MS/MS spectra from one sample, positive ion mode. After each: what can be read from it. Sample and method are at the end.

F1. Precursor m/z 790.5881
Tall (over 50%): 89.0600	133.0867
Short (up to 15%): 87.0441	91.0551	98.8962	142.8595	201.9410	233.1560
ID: Small ions: 89.0600 C4H9O2+, 87.0441 C4H7O2+. No confident formula. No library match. Eluted at 956 s.

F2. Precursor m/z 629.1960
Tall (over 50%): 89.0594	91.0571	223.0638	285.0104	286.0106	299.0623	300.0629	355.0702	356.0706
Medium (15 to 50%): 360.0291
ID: Small ions: 89.0594 C4H9O2+. No confident formula. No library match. Eluted at 968 s.

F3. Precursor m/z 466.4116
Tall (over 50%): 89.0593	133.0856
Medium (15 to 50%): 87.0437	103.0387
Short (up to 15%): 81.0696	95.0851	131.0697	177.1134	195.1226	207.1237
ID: Small ions: 133.0856 C6H13O3+, 131.0697 C6H11O3+, 103.0387 C4H7O3+, 95.0851 C7H11+, 89.0593 C4H9O2+, 87.0437 C4H7O2+, 81.0696 C6H9+. No confident formula. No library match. Eluted at 945 s.

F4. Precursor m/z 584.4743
Tall (over 50%): 89.0593 [C4H9O2+]	133.0855 [C6H13O3+]
Short (up to 15%): 87.0436 [C4H7O2+]	103.0384	177.1120 [C8H17O4+]	282.2793 [C18H36NO+]	283.2827	284.2857	300.3095
ID: [M+NH4]+ of C30H62O9; a weak lead is CCCCCCCCCCCCCCOCCOCCOCCOCCOCCOCCOCCOCCO or something close to it. Likely class: Organooxygen compounds. Eluted at 989 s.
Structure candidates for C30H62O9 [M+NH4]+, most likely first: 0.58 CCCCCCCCCCCCCCOCCOCCOCCOCCOCCOCCOCCOCCO; 0.06 CCCCCCCCCCCCOCC(C)OCC(C)OCCOCCOCCOCCOCCOCCO; 0.36 something else

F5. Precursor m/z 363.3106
Tall (over 50%): 89.0599
Medium (15 to 50%): 81.0699 [C6H9+]	133.0864
Short (up to 15%): 67.0543 [C5H7+]	69.0700 [C5H9+]	83.0855 [C6H11+]	95.0857 [C7H11+]	97.1013 [C7H13+]	109.1013 [C8H13+]	151.0986
ID: [M+H]+ of C20H42O5; a weak lead is 3,6,9,12-Tetraoxatetracosan-1-ol, CCCCCCCCCCCCOCCOCCOCCOCCO or something close to it. Eluted at 983 s.
Structure candidates for C20H42O5 [M+H]+, most likely first: 0.44 3,6,9,12-Tetraoxatetracosan-1-ol, CCCCCCCCCCCCOCCOCCOCCOCCO; 0.04 1-[2-[2-(2-hydroxyethoxy)ethoxy]ethoxy]tetradecan-2-ol, CCCCCCCCCCCCC(O)COCCOCCOCCO; 0.52 something else

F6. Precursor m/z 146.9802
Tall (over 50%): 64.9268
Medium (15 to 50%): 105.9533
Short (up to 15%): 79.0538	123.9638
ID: Reads as inorganic or metal-containing ion. This scan alone may not settle the call. Eluted at 963 s.

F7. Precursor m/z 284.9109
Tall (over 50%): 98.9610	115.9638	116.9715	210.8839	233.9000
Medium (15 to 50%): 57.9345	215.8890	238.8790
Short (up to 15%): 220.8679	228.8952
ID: Reads as inorganic or metal-containing ion. Eluted at 951 s.

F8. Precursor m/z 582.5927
Tall (over 50%): 282.2791 [C18H36NO+]
Medium (15 to 50%): 281.2955 [C18H37N2+]	299.3059 [C18H39N2O+]
ID: Best ion formula, uncertain: C36H76N3O2+. Eluted at 993 s.
Structure candidates for C36H72N2O2 [M+NH4]+, most likely first: 0.43 N-[2-(hexadecanoylamino)ethyl]octadecanamide, CCCCCCCCCCCCCCCCCC(=O)NCCNC(=O)CCCCCCCCCCCCCCC; 0.57 something else

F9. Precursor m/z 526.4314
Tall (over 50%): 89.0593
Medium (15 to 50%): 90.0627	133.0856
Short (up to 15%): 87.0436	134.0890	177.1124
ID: C27H60NO8+; most likely C27H56O8 as [M+NH4]+. No structure assigned. Likely class: Organooxygen compounds. Eluted at 958 s.
Structure candidates for C27H56O8 [M+NH4]+, most likely first: 0.12 CCCCCCCCCCCCCOCCOCCOCCOCCOCCOCCOCCO; 0.06 CCCCCCCCCCCC(C)OCCOCCOCCOCCOCCOCCOCCO (in silico); 0.82 something else

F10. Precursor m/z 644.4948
Tall (over 50%): 89.0594 [C4H9O2+]	133.0857 [C6H13O3+]
Short (up to 15%): 87.0438 [C4H7O2+]	131.0699	177.1124 [C8H17O4+]	540.2443
ID: C32H70NO11+; most likely C32H66O11 as [M+NH4]+. No structure assigned. Likely class: Organooxygen compounds. Eluted at 984 s.
Structure candidates for C32H66O11 [M+NH4]+, most likely first: 0.21 CCCCCCCCCCCCOCCOCCOCCOCCOCCOCCOCCOCCOCCOCCO; 0.06 CC(C)CC(C)CC(CC(C)C)OCCOCCOCCOCCOCCOCCOCCOCCOCCOCCO; 0.04 CCCCCCCCCCC(C)OCCOCCOCCOCCOCCOCCOCCOCCOCCOCCO (in silico); 0.69 something else

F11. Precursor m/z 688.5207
Tall (over 50%): 89.0593 [C4H9O2+]
Medium (15 to 50%): 133.0856 [C6H13O3+]
Short (up to 15%): 87.0436 [C4H7O2+]	90.0627	124.9993	134.0893	193.0119 [C9H5O5+]	403.0294	411.0066
ID: C34H74NO12+; most likely C34H70O12 as [M+NH4]+. No structure assigned. Likely class: Organooxygen compounds. Eluted at 985 s.
Structure candidates for C34H70O12 [M+NH4]+, most likely first: 0.36 CCCCCCCCCCCCOCCOCCOCCOCCOCCOCCOCCOCCOCCOCCOCCO; 0.04 CCCCCCCCCCC(C)OCCOCCOCCOCCOCCOCCOCCOCCOCCOCCOCCO (in silico); 0.60 something else

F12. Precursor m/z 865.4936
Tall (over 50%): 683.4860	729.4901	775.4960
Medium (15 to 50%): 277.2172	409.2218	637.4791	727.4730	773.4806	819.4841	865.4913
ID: Precursor loses CH2O2 to 819.4841. No confident formula. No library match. Eluted at 947 s.

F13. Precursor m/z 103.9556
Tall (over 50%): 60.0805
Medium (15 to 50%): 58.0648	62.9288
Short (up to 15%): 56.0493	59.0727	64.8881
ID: No confident formula. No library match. Eluted at 954 s.

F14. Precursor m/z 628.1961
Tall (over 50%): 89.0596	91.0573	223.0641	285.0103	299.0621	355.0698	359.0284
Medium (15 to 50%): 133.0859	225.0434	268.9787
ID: Reads as siloxane background ion. Eluted at 967 s.

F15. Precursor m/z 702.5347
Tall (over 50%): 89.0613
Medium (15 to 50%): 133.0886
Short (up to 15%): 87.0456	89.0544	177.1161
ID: Best ion formula, uncertain: C35H76NO12+. Much of the strong signal is not assigned to this ion. Eluted at 959 s.

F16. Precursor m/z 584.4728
Tall (over 50%): 89.0593 [C4H9O2+]	133.0857 [C6H13O3+]
Medium (15 to 50%): 145.1010 [C11H13+]	221.1541
Short (up to 15%): 119.0852 [C9H11+]	157.1009 [C12H13+]	159.1166 [C12H15+]	165.0909 [C10H13O2+]	287.2013	352.2401
ID: C30H66NO9+; most likely C30H62O9 as [M+NH4]+. No structure assigned. Likely class: Organooxygen compounds. This scan alone may not settle the call. Eluted at 951 s.
Structure candidates for C30H62O9 [M+NH4]+, most likely first: 0.41 CCCCCCCCCCCCCCOCCOCCOCCOCCOCCOCCOCCOCCO; 0.59 something else

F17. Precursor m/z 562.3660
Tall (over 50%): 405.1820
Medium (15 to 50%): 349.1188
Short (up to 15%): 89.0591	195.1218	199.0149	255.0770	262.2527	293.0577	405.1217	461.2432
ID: Small ions: 89.0591 C4H9O2+. Ranked ion formulas (unconfirmed): C32H53NO5P+ (score 0.32, explains 85%). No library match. Eluted at 972 s.

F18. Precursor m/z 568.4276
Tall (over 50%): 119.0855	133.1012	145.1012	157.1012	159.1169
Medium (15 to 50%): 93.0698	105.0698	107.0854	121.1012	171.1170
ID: Small ions: 171.1170 C13H15+, 159.1169 C12H15+, 157.1012 C12H13+, 145.1012 C11H13+, 133.1012 C10H13+, 121.1012 C9H13+, 119.0855 C9H11+, 107.0854 C8H11+, 105.0698 C8H9+, 93.0698 C7H9+. Ranked ion formulas (unconfirmed): C36H59NO2P+ (score 0.13, explains 100%). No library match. Eluted at 961 s.

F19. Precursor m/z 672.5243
Tall (over 50%): 89.0594 [C4H9O2+]
Medium (15 to 50%): 133.0856 [C6H13O3+]
Short (up to 15%): 83.8974	87.0437 [C4H7O2+]	90.0627	107.0173	134.0893	177.1127	224.9023	308.7827
ID: [M+NH4]+ of C34H70O11; a weak lead is CCCCCCCCCCCCCCOCCOCCOCCOCCOCCOCCOCCOCCOCCOCCO or something close to it. Likely class: Organooxygen compounds. Eluted at 960 s.
Structure candidates for C34H70O11 [M+NH4]+, most likely first: 0.39 CCCCCCCCCCCCCCOCCOCCOCCOCCOCCOCCOCCOCCOCCOCCO; 0.61 something else

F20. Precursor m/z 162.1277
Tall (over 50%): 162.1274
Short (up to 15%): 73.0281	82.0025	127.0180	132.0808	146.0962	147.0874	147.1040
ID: Best ion formula, uncertain: C11H16N+. Eluted at 957 s.

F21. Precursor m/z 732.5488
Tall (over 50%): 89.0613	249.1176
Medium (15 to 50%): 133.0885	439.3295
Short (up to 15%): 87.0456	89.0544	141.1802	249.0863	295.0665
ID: Ion formula C36H78NO13+; adduct and structure open. This scan alone may not settle the call. Much of the strong signal is not assigned to this ion. Eluted at 952 s.

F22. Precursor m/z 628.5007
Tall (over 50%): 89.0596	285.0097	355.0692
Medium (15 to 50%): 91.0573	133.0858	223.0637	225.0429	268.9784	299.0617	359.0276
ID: Small ions: 133.0858 C6H13O3+, 89.0596 C4H9O2+. No confident formula. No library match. Eluted at 967 s.

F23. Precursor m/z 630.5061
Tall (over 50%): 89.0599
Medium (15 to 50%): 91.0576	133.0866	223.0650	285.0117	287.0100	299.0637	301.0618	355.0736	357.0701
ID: Small ions: 89.0599 C4H9O2+. No confident formula. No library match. Eluted at 968 s.

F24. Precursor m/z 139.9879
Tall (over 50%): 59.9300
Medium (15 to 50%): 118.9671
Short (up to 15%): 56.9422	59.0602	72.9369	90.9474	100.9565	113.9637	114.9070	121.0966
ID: Reads as inorganic or metal-containing ion. Eluted at 983 s.

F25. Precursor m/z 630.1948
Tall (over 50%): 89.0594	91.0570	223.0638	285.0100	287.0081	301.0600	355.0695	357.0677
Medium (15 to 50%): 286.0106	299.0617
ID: Small ions: 89.0594 C4H9O2+. No confident formula. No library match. Eluted at 967 s.

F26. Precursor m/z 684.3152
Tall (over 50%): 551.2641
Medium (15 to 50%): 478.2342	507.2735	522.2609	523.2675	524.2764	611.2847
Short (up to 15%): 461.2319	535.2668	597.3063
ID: Precursor loses C6H10O5 to 522.2609. Ranked ion formulas (unconfirmed): C33H51NO12P+ (score 0.40, explains 97%). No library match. Eluted at 974 s.

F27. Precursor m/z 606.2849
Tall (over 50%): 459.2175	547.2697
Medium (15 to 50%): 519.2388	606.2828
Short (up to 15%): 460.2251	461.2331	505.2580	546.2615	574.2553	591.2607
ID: Ranked ion formulas (unconfirmed): C38H40NO6+ (score 0.39, explains 90%); C30H44N3O8S+ (score 0.15, explains 92%). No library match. Eluted at 969 s.

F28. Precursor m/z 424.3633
Tall (over 50%): 89.0593
Medium (15 to 50%): 90.0627	133.0858
Short (up to 15%): 125.0981	134.0894	149.1541	208.9118	239.1483 [C10H23O6+ (loss of C12H27N)]	372.7470
ID: [M+NH4]+ of C22H46O6; probably Laureth-5, CCCCCCCCCCCCOCCOCCOCCOCCOCCO or a near isomer. Likely class: Organooxygen compounds. Eluted at 985 s.
Structure candidates for C22H46O6 [M+NH4]+, most likely first: 0.23 Laureth-5, CCCCCCCCCCCCOCCOCCOCCOCCOCCO; 0.17 CCCCCCCCCCC(C)OCCOCCOCCOCCOCCO; 0.09 CCCCCCCCCC(CC)OCCOCCOCCOCCOCCO; 0.04 CCCCCCCC(CCCC)OCCOCCOCCOCCOCCO; 0.47 something else

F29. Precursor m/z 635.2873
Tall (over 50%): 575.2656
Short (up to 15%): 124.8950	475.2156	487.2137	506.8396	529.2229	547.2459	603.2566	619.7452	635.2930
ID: C37H39N4O6+; most likely C37H38N4O6 as [M+H]+. No structure assigned. Eluted at 987 s.

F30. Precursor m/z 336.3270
Tall (over 50%): 69.0695 [C5H9+]	81.0694 [C6H9+]	95.0851 [C7H11+]	336.3257 [C22H42NO+ precursor]
Medium (15 to 50%): 67.0538 [C5H7+]	81.0331 [C5H5O+]	83.0851 [C6H11+]	97.1007 [C7H13+]	98.0596 [C5H8NO+]	109.1007 [C8H13+]
ID: A weak lead: FA 18:2 amide of isobutylamine, C22H41NO, [M+H]+. Eluted at 982 s.

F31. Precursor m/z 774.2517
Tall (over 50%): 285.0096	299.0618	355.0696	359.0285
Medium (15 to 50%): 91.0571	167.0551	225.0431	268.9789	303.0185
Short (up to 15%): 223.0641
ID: Reads as siloxane background ion. Eluted at 990 s.

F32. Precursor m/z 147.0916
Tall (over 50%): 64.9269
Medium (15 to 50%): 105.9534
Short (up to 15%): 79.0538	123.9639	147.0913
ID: Best ion formula, uncertain: C9H11N2+. The call may need more than this one scan. Much of the strong signal is not assigned to this ion. Eluted at 941 s.

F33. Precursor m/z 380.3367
Tall (over 50%): 89.0593
Medium (15 to 50%): 133.0856
Short (up to 15%): 71.0851	107.0692	151.0965 [C6H15O4+]	177.1119	195.1223 [C8H19O5+ (loss of C12H27N)]
ID: [M+NH4]+ of C20H42O5; probably 3,6,9,12-Tetraoxatetracosan-1-ol, CCCCCCCCCCCCOCCOCCOCCOCCO or a near isomer. Likely class: Organooxygen compounds. Eluted at 988 s.
Structure candidates for C20H42O5 [M+NH4]+, most likely first: 0.34 3,6,9,12-Tetraoxatetracosan-1-ol, CCCCCCCCCCCCOCCOCCOCCOCCO; 0.09 2-[2-[2-(2-dodecan-2-yloxyethoxy)ethoxy]ethoxy]ethanol, CCCCCCCCCCC(C)OCCOCCOCCOCCO; 0.06 2-[2-[2-(2-dodecan-3-yloxyethoxy)ethoxy]ethoxy]ethanol, CCCCCCCCCC(CC)OCCOCCOCCOCCO; 0.51 something else

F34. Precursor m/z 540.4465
Tall (over 50%): 89.0593
Medium (15 to 50%): 133.0856
Short (up to 15%): 87.0440 [C4H7O2+]	90.0626	97.1003	134.0891	149.0596 [C9H9O2+]	177.1127	395.8101	520.0139
ID: C28H62NO8+; most likely C28H58O8 as [M+NH4]+. No structure assigned. Likely class: Organooxygen compounds. Eluted at 973 s.
Structure candidates for C28H58O8 [M+NH4]+, most likely first: 0.20 CCCCCCCCCCCCCCOCCOCCOCCOCCOCCOCCOCCO; 0.08 CCCCCCCCCCCCC(C)OCCOCCOCCOCCOCCOCCOCCO (in silico); 0.72 something else

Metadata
Sample origin: Piper nigrum
Method: Orbitrap ID-X, LC-MS/MS
Title: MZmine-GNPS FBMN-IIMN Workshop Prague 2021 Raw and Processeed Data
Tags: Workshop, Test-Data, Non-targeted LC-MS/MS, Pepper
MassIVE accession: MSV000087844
